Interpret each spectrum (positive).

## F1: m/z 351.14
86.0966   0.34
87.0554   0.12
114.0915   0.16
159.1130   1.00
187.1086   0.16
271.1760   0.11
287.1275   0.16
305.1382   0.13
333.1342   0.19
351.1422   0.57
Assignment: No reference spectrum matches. No confident formula. Small ions: 159.1130 C7H15N2O2+, 114.0915 C6H12NO+, 87.0554 C3H7N2O+, 86.0966 C5H12N+. Possible markers: 86.0966 (leucine or isoleucine immonium). Observed at 5.1 min.

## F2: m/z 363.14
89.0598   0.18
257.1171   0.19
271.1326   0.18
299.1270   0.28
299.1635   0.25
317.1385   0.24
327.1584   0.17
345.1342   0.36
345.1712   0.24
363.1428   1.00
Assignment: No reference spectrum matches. No confident formula. Small ions: 89.0598 C4H9O2+. Possible markers: 89.0598 (polyethylene glycol unit). Observed at 4.9 min.

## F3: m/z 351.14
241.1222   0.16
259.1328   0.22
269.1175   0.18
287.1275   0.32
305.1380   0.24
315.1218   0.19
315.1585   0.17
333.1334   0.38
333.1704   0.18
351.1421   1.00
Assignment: Likely calcium adduct ion: CaC18H28O2Cl+. Estimated probability 0.57. Observed at 5.0 min.

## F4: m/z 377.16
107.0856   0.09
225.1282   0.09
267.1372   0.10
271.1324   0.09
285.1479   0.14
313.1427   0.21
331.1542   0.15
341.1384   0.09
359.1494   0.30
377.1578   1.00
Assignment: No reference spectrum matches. No confident formula. Small ions: 107.0856 C8H11+. Observed at 5.2 min.

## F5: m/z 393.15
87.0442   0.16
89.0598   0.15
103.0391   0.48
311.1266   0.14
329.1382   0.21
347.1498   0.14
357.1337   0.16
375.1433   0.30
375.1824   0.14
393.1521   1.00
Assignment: Likely calcium adduct ion: CaC15H31NO6S+. Estimated probability 0.60. Observed at 5.2 min.

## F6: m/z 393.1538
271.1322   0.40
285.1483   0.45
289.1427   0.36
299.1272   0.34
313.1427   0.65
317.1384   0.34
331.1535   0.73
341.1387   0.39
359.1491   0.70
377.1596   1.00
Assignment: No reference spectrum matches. No confident formula. Observed at 5.3 min.

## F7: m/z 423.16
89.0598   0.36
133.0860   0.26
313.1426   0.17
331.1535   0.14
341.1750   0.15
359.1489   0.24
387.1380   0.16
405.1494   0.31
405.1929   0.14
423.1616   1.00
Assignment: Likely calcium adduct ion: CaC16H33NO7S+. This scan alone may not settle the call. Estimated probability 0.80. Observed at 5.2 min.

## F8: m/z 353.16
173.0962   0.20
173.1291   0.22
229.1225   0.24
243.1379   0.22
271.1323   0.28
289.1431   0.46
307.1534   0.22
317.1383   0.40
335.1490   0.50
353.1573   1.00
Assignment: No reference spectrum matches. No confident formula. Observed at 5.1 min.

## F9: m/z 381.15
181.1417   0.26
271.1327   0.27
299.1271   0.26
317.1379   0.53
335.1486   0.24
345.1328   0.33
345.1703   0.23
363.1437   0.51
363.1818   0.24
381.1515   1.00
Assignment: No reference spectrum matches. No confident formula. Observed at 5.0 min.

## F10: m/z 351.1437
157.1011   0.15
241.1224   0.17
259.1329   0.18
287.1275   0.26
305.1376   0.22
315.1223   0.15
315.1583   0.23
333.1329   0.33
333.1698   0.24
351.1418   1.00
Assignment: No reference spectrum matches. No confident formula. Small ions: 157.1011 C12H13+. Observed at 5.2 min.

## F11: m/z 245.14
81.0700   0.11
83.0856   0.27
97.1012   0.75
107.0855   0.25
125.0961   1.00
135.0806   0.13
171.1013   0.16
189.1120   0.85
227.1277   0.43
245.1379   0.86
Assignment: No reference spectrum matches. No confident formula. Small ions: 125.0961 C8H13O+, 107.0855 C8H11+, 97.1012 C7H13+, 83.0856 C6H11+, 81.0700 C6H9+. Observed at 5.1 min.

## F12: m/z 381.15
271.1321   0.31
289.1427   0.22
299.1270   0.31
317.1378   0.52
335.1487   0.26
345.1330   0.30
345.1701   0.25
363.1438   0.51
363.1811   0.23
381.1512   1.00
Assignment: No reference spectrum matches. No confident formula. Observed at 5.1 min.

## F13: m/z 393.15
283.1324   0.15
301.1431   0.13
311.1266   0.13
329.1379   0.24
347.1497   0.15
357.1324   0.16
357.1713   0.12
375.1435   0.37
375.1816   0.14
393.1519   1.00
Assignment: Likely calcium adduct ion: CaC15H31NO6S+. Estimated probability 0.52. Observed at 5.1 min.

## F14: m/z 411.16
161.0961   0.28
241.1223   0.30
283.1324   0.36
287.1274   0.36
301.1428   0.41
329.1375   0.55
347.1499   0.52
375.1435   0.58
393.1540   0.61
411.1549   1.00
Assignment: Likely metal adduct ion. Estimated probability 0.59. Observed at 5.1 min.

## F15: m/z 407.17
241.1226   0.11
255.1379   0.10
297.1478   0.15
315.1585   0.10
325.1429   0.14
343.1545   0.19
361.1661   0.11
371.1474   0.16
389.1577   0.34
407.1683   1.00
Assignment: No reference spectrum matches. No confident formula. Observed at 5.2 min.

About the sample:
Source given for the study: environmental samples
Acquired on: Q Exactive
This injection: extract: PPL solid phase extraction; setting: coral reef; material: coral reef seawater dissolved organic matter
Project: Coral Reef DOM - HRAMP
Tags: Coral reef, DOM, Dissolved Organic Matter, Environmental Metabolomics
